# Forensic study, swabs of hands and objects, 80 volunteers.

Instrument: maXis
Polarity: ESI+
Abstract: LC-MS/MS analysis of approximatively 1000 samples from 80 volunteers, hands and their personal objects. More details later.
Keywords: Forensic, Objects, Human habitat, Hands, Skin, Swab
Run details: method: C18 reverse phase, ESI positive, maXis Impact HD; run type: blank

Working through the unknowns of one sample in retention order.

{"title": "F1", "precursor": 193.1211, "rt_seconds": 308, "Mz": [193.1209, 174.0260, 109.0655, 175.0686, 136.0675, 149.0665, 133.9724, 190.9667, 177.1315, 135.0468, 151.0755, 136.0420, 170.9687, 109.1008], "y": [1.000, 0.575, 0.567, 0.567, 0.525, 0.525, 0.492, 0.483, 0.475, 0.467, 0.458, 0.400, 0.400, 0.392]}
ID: Tentative composition C12H17O2+. This spectrum alone may not be enough to confirm it. Much of the strong signal is not assigned to this ion.

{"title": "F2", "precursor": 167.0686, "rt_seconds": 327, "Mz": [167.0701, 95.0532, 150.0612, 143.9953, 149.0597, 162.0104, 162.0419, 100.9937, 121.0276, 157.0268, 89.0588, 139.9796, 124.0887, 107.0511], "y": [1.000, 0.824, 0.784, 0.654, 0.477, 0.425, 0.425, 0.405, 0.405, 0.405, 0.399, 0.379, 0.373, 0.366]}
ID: Precursor loses C2H6O to 121.0276. Formula: undetermined. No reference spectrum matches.
